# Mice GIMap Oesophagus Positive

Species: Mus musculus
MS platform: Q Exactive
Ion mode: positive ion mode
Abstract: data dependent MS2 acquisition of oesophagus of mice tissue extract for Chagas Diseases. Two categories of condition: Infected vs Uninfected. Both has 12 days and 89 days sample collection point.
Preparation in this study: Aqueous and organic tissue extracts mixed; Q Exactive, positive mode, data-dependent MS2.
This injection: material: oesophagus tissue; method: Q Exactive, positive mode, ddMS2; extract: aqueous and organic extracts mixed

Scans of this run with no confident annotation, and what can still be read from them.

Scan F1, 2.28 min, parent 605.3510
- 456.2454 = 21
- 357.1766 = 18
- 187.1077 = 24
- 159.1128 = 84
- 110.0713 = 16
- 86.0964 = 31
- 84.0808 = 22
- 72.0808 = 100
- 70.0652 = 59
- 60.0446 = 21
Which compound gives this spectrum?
Likely formula C26H48N6O10 ([M+H]+, ion C26H49N6O10+). Confidence 0.85.
Peaks: 456.2454 C20H34N5O7+; 187.1077 C8H15N2O3+; 159.1128 C7H15N2O2+; 110.0713 C5H8N3+; 86.0964 C5H12N+; 84.0808 C5H10N+; 72.0808 C4H10N+; 70.0652 C4H8N+; 60.0446 C2H6NO+

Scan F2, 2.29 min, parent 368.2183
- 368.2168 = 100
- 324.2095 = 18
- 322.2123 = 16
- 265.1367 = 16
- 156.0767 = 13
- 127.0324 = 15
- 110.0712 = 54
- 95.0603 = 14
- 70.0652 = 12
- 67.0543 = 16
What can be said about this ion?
Likely formula C18H29N3O5 ([M+H]+, ion C18H30N3O5+). Confidence 0.76.
Peaks: 368.2168 C18H30N3O5+ (precursor); 322.2123 C17H28N3O3+; 156.0767 C6H10N3O2+; 110.0712 C5H8N3+; 95.0603 C5H7N2+; 70.0652 C4H8N+; 67.0543 C5H7+
Ranked candidates for C18H29N3O5 [M+H]+: O=C(O)CCCCCCCCCCC(=O)NC(Cc1cnc[nH]1)C(=O)O (in silico) 0.12; CC(C)C(O)CC1CCC(C(C)C(=O)NC(Cc2cnc[nH]2)C(=O)O)O1 (in silico) 0.03; something else 0.85

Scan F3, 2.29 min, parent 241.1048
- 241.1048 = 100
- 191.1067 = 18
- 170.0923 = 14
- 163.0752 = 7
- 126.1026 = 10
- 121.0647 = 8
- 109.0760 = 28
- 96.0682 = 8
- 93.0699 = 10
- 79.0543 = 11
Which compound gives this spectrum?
Best ion formula, uncertain: C10H18NaO5+. This scan alone may not settle the call. Confidence 0.64.
Peaks: 241.1048 C10H18NaO5+ (precursor); 163.0752 C10H11O2+; 121.0647 C8H9O+; 93.0699 C7H9+; 79.0543 C6H7+

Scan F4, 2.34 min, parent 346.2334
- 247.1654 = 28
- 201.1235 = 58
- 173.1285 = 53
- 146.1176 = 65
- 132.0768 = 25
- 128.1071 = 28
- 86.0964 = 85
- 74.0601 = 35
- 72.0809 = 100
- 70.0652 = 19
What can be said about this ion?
Likely formula C16H31N3O5 ([M+H]+, ion C16H32N3O5+). This scan alone may not settle the call. Confidence 0.83.
Peaks: 247.1654 C11H23N2O4+; 201.1235 C9H17N2O3+; 173.1285 C8H17N2O2+; 146.1176 C7H16NO2+; 132.0768 C4H10N3O2+; 128.1071 C7H14NO+; 86.0964 C5H12N+; 74.0601 C3H8NO+; 72.0809 C4H10N+; 70.0652 C4H8N+

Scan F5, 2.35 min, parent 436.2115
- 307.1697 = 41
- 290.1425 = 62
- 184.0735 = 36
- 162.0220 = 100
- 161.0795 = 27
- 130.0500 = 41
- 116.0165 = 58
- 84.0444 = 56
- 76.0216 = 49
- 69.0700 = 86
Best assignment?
Losses from the precursor: C5H7NO3 to 307.1697. Fragments with one fitting formula: 130.0500 C5H8NO3+, 84.0444 C4H6NO+, 69.0700 C5H9+. Formula candidates: C18H34N3O7S+ (92% of fragment height). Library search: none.

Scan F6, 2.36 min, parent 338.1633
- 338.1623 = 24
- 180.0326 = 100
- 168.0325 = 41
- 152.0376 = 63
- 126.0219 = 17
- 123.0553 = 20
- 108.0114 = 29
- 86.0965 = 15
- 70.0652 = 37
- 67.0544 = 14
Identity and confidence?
Best ion formula, uncertain: C14H28NO6S+. The call may need more than this one scan. Confidence 0.57.
Peaks: 338.1623 C14H28NO6S+ (precursor); 180.0326 C5H10NO4S+; 168.0325 C4H10NO4S+; 152.0376 C4H10NO3S+; 126.0219 C2H8NO3S+; 108.0114 C2H6NO2S+; 86.0965 C5H12N+; 70.0652 C4H8N+; 67.0544 C5H7+
Ranked candidates for C14H27NO6S [M+H]+: O=C(O)CCCCCCCCCCC(=O)NCCS(=O)(=O)O (in silico) 0.10; something else 0.90

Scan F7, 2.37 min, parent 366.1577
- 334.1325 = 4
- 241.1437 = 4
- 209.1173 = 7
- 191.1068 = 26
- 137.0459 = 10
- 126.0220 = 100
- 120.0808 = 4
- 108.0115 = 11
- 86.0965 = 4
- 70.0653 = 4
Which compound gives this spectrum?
Fragments with one fitting formula: 137.0459 C5H5N4O+. Formula candidates: C15H28NO7S+ (84% of fragment height). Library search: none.

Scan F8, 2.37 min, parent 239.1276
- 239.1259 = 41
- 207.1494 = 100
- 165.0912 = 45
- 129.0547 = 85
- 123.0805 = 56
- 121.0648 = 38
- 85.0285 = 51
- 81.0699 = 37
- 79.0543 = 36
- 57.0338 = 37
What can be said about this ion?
Composition C13H19O4+; not identified further. Confidence 0.99.
Peaks: 239.1259 C13H19O4+ (precursor); 165.0912 C10H13O2+; 129.0547 C6H9O3+; 123.0805 C8H11O+; 121.0648 C8H9O+; 85.0285 C4H5O2+; 81.0699 C6H9+; 79.0543 C6H7+; 57.0338 C3H5O+

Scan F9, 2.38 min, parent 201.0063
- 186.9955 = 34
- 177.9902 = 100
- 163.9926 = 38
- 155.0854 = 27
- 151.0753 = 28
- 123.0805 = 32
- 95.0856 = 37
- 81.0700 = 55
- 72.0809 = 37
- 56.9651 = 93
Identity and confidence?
Formula: undetermined. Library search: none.

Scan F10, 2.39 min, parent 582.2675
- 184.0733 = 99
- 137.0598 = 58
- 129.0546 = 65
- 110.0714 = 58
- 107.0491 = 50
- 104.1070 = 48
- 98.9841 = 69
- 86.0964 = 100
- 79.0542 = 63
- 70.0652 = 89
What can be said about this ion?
Fragments with one fitting formula: 129.0546 C6H9O3+, 110.0714 C5H8N3+, 107.0491 C7H7O+, 104.1070 C5H14NO+, 86.0964 C5H12N+, 79.0542 C6H7+, 70.0652 C4H8N+. Formula candidates: C30H41NNaO9+ (95% of fragment height). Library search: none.

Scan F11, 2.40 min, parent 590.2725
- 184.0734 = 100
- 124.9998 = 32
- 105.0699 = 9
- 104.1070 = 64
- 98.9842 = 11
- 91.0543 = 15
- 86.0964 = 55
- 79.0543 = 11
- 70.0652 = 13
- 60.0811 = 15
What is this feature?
Formula candidates: C27H45NO11P+ (97% of fragment height); C32H41NNaO8+ (97% of fragment height). Assuming C27H45NO11P+: fragment formulas: 184.0734 C5H15NO4P+, 124.9998 C2H6O4P+, 105.0699 C8H9+, 104.1070 C5H14NO+, 98.9842 H4O4P+, 91.0543 C7H7+, 86.0964 C5H12N+, 79.0543 C6H7+, 70.0652 C4H8N+, 60.0811 C3H10N+. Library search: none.

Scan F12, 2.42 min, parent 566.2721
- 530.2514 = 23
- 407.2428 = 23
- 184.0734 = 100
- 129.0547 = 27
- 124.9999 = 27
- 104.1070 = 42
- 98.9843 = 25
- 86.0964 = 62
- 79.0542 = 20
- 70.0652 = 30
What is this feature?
Best ion formula, uncertain: C25H45NO11P+. Confidence 0.68.
Peaks: 530.2514 C25H41NO9P+; 407.2428 C23H35O6+; 184.0734 C5H15NO4P+; 129.0547 C6H9O3+; 124.9999 C2H6O4P+; 104.1070 C5H14NO+; 98.9843 H4O4P+; 86.0964 C5H12N+; 79.0542 C6H7+; 70.0652 C4H8N+

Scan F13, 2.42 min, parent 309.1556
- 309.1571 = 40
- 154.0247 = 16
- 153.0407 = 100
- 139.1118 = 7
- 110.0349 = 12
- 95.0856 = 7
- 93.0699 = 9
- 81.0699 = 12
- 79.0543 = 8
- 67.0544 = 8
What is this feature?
Fragments with one fitting formula: 139.1118 C9H15O+, 110.0349 C4H4N3O+, 95.0856 C7H11+, 93.0699 C7H9+, 81.0699 C6H9+, 79.0543 C6H7+, 67.0544 C5H7+. Formula candidates: C14H21N4O4+ (93% of fragment height). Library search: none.

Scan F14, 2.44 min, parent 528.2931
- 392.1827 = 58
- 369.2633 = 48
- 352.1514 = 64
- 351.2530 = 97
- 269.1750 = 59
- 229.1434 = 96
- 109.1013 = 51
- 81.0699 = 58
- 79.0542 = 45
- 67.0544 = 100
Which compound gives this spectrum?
Fragments with one fitting formula: 109.1013 C8H13+, 81.0699 C6H9+, 79.0542 C6H7+, 67.0544 C5H7+. Formula candidates: C28H43NNaO7+ (100% of fragment height). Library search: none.

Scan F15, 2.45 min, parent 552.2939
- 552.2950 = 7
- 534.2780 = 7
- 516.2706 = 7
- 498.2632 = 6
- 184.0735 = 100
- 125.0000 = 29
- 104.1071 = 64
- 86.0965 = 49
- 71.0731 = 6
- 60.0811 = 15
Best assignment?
Fragments with one fitting formula: 104.1071 C5H14NO+, 86.0965 C5H12N+, 60.0811 C3H10N+. Formula candidates: C25H47NO10P+ (96% of fragment height). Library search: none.

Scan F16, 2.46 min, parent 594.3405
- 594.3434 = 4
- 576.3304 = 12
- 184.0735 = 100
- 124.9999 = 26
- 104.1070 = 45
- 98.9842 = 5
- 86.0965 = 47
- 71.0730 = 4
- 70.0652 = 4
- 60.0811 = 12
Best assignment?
Losses from the precursor: H2O to 576.3304. Formula candidates: C28H53NO10P+ (97% of fragment height); C33H49NNaO7+ (97% of fragment height). The first would be C28H52NO10P as [M+H]+. Assuming C28H53NO10P+: fragments: 576.3304 C28H51NO9P+, 184.0735 C5H15NO4P+, 124.9999 C2H6O4P+, 104.1070 C5H14NO+, 98.9842 H4O4P+, 86.0965 C5H12N+, 70.0652 C4H8N+, 60.0811 C3H10N+. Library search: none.

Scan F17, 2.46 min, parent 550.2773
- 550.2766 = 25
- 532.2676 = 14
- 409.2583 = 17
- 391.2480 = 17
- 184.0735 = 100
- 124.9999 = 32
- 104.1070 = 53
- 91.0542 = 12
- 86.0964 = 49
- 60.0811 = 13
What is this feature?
Losses from the precursor: H2O to 532.2676, C2H8NO4P to 409.2583. Formula candidates: C25H45NO10P+ (97% of fragment height); C30H41NNaO7+ (97% of fragment height). The first would be C25H44NO10P as [M+H]+. Assuming C25H45NO10P+: main product ions: 532.2676 C25H43NO9P+, 409.2583 C23H37O6+, 391.2480 C23H35O5+, 184.0735 C5H15NO4P+, 124.9999 C2H6O4P+, 104.1070 C5H14NO+, 91.0542 C7H7+, 86.0964 C5H12N+, 60.0811 C3H10N+. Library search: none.

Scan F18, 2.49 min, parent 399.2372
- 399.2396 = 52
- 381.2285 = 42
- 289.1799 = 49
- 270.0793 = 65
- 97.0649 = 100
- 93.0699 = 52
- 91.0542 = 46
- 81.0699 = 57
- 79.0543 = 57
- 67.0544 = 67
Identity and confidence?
Fragments with one fitting formula: 97.0649 C6H9O+, 93.0699 C7H9+, 91.0542 C7H7+, 81.0699 C6H9+, 79.0543 C6H7+, 67.0544 C5H7+. Formula: undetermined. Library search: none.

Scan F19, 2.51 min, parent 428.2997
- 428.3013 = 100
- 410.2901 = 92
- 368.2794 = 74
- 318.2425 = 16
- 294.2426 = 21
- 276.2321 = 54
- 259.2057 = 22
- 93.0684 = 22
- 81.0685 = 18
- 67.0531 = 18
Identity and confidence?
A weak lead: CAR 16:2;O2, C23H41NO6, [M+H]+. This scan alone may not settle the call. Confidence 0.70.
Peaks: 428.3013 C23H42NO6+ (precursor); 410.2901 C23H40NO5+; 368.2794 C21H38NO4+; 318.2425 C20H32NO2+; 294.2426 C18H32NO2+; 276.2321 C18H30NO+

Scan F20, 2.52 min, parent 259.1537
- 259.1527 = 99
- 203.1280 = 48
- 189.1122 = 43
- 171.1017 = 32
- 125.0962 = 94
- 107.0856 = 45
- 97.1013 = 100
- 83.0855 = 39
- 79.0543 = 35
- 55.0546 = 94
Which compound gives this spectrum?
Likely formula C13H22O5 ([M+H]+, ion C13H23O5+). Confidence 0.85.
Peaks: 259.1527 C13H23O5+ (precursor); 203.1280 C10H19O4+; 189.1122 C9H17O4+; 171.1017 C9H15O3+; 125.0962 C8H13O+; 107.0856 C8H11+; 97.1013 C7H13+; 83.0855 C6H11+; 79.0543 C6H7+; 55.0546 C4H7+
Ranked candidates for C13H22O5 [M+H]+: COC(=O)CCCCCCCC(=O)OCC1CO1 (in silico) 0.05; 9-[(3-methyloxiran-2-yl)methoxy]-9-oxononanoic acid, CC1OC1COC(=O)CCCCCCCC(=O)O 0.04; 10-(oxiran-2-ylmethoxy)-10-oxodecanoic acid, O=C(O)CCCCCCCCC(=O)OCC1CO1 0.03; something else 0.88

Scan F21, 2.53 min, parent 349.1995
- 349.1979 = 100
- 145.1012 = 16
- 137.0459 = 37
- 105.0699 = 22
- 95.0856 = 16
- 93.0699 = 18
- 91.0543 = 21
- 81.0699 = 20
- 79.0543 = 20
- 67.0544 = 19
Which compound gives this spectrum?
Best ion formula, uncertain: C18H30NaO5+. This ion alone may not settle the call. Confidence 0.60.
Peaks: 349.1979 C18H30NaO5+ (precursor); 145.1012 C11H13+; 105.0699 C8H9+; 95.0856 C7H11+; 93.0699 C7H9+; 91.0543 C7H7+; 81.0699 C6H9+; 79.0543 C6H7+; 67.0544 C5H7+

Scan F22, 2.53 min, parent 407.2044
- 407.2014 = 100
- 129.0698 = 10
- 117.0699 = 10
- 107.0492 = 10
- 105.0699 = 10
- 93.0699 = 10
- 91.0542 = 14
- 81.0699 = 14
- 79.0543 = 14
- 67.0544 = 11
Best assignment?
Fragments with one fitting formula: 129.0698 C10H9+, 117.0699 C9H9+, 107.0492 C7H7O+, 105.0699 C8H9+, 93.0699 C7H9+, 91.0542 C7H7+, 81.0699 C6H9+, 79.0543 C6H7+, 67.0544 C5H7+. Formula: undetermined. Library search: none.

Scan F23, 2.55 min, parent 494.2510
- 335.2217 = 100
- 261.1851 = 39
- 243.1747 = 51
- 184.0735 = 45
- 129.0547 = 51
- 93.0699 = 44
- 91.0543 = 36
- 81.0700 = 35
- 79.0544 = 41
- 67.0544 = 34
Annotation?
Formula candidates: C22H41NO9P+ (100% of fragment height); C27H37NNaO6+ (100% of fragment height). The first would be C22H40NO9P as [M+H]+. Assuming C22H41NO9P+: main product ions: 335.2217 C20H31O4+, 261.1851 C17H25O2+, 243.1747 C17H23O+, 184.0735 C5H15NO4P+, 129.0547 C6H9O3+, 93.0699 C7H9+, 91.0543 C7H7+, 81.0700 C6H9+, 79.0544 C6H7+, 67.0544 C5H7+. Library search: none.

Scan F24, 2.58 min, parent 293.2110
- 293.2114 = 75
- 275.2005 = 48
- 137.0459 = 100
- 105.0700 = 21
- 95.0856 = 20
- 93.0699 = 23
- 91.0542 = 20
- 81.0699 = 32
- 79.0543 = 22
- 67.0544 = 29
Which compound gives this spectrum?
Composition C18H29O3+; not identified further. Likely class: Fatty Acyls. Confidence 1.00.
Peaks: 293.2114 C18H29O3+ (precursor); 275.2005 C18H27O2+; 105.0700 C8H9+; 95.0856 C7H11+; 93.0699 C7H9+; 91.0542 C7H7+; 81.0699 C6H9+; 79.0543 C6H7+; 67.0544 C5H7+

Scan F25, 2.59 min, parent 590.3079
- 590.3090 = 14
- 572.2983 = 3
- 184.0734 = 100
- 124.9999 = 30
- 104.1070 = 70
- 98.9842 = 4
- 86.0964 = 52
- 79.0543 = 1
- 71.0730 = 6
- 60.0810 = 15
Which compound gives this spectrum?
Best ion formula, uncertain: C28H49NO10P+. Confidence 0.75.
Peaks: 590.3090 C28H49NO10P+ (precursor); 184.0734 C5H15NO4P+; 124.9999 C2H6O4P+; 104.1070 C5H14NO+; 98.9842 H4O4P+; 86.0964 C5H12N+; 60.0810 C3H10N+

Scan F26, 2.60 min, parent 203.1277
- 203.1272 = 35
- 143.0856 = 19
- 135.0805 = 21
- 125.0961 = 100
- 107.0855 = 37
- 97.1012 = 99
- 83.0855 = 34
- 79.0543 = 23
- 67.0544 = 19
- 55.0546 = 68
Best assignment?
Tentatively COC(=O)CCCCCCCC(=O)O (C10H18O4, [M+H]+). Confidence 0.53.
Peaks: 203.1272 C10H19O4+ (precursor); 135.0805 C9H11O+; 125.0961 C8H13O+; 107.0855 C8H11+; 97.1012 C7H13+; 83.0855 C6H11+; 79.0543 C6H7+; 67.0544 C5H7+; 55.0546 C4H7+
Ranked candidates for C10H18O4 [M+H]+: COC(=O)CCCCCCCC(=O)O 0.53; Sebacic acid, O=C(O)CCCCCCCCC(=O)O 0.09; something else 0.38

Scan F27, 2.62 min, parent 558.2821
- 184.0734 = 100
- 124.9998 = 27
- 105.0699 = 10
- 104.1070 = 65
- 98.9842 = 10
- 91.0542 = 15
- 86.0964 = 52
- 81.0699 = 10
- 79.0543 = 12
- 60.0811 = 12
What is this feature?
Fragments with one fitting formula: 105.0699 C8H9+, 104.1070 C5H14NO+, 91.0542 C7H7+, 86.0964 C5H12N+, 81.0699 C6H9+, 79.0543 C6H7+, 60.0811 C3H10N+. Formula: undetermined. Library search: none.

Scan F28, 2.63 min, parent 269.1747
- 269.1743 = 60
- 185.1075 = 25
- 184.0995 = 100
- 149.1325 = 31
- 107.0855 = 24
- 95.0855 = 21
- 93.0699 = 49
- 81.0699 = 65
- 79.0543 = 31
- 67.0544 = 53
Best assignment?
Composition C15H25O4+; not identified further. Confidence 1.00.
Peaks: 269.1743 C15H25O4+ (precursor); 149.1325 C11H17+; 107.0855 C8H11+; 95.0855 C7H11+; 93.0699 C7H9+; 81.0699 C6H9+; 79.0543 C6H7+; 67.0544 C5H7+

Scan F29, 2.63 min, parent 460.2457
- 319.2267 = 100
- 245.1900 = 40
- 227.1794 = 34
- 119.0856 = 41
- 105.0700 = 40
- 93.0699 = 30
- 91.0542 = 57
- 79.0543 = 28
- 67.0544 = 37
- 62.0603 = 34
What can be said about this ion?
Best ion formula, uncertain: C22H39NO7P+. Confidence 0.87.
Peaks: 319.2267 C20H31O3+; 245.1900 C17H25O+; 227.1794 C17H23+; 119.0856 C9H11+; 105.0700 C8H9+; 93.0699 C7H9+; 91.0542 C7H7+; 79.0543 C6H7+; 67.0544 C5H7+; 62.0603 C2H8NO+

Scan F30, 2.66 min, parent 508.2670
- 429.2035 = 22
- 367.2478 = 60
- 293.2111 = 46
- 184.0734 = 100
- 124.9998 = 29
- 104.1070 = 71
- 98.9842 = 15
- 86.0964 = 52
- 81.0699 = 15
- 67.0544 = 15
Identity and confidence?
Losses from the precursor: C2H8NO4P to 367.2478. Formula candidates: C23H43NO9P+ (100% of fragment height); C28H39NNaO6+ (100% of fragment height). The first would be C23H42NO9P as [M+H]+. Assuming C23H43NO9P+: main product ions: 429.2035 C21H34O7P+, 367.2478 C21H35O5+, 293.2111 C18H29O3+, 184.0734 C5H15NO4P+, 124.9998 C2H6O4P+, 104.1070 C5H14NO+, 98.9842 H4O4P+, 86.0964 C5H12N+, 81.0699 C6H9+, 67.0544 C5H7+. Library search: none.

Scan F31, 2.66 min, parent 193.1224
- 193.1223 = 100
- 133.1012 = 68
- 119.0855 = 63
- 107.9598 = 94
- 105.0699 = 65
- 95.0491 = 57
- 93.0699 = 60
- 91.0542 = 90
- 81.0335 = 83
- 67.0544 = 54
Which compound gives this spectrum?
Composition C12H17O2+; not identified further. Confidence 0.99.
Peaks: 193.1223 C12H17O2+ (precursor); 133.1012 C10H13+; 119.0855 C9H11+; 105.0699 C8H9+; 95.0491 C6H7O+; 93.0699 C7H9+; 91.0542 C7H7+; 81.0335 C5H5O+; 67.0544 C5H7+

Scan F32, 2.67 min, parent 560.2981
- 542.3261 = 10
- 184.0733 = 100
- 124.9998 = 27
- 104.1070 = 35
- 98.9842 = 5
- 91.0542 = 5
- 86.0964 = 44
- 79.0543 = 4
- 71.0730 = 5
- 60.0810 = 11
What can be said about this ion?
Formula candidates: C27H47NO9P+ (93% of fragment height). The first would be C27H46NO9P as [M+H]+. Assuming C27H47NO9P+: main product ions: 184.0733 C5H15NO4P+, 124.9998 C2H6O4P+, 104.1070 C5H14NO+, 98.9842 H4O4P+, 91.0542 C7H7+, 86.0964 C5H12N+, 60.0810 C3H10N+. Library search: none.

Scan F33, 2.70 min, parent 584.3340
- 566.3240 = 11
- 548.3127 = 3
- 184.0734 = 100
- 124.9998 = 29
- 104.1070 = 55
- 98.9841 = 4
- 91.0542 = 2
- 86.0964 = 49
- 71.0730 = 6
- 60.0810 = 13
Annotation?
A weak lead: LPC 22:6;O, C30H50NO8P, [M+H]+. Confidence 0.59.
Peaks: 566.3240 C30H49NO7P+; 184.0734 C5H15NO4P+; 124.9998 C2H6O4P+; 104.1070 C5H14NO+; 98.9841 H4O4P+; 86.0964 C5H12N+; 60.0810 C3H10N+

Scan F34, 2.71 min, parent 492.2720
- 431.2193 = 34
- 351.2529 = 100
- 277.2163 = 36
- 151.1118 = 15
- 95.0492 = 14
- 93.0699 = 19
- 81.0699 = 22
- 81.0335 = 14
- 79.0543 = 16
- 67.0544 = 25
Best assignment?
Best ion formula, uncertain: C23H43NO8P+. Confidence 0.78.
Peaks: 431.2193 C21H36O7P+; 351.2529 C21H35O4+; 277.2163 C18H29O2+; 151.1118 C10H15O+; 95.0492 C6H7O+; 93.0699 C7H9+; 81.0699 C6H9+; 81.0335 C5H5O+; 79.0543 C6H7+; 67.0544 C5H7+
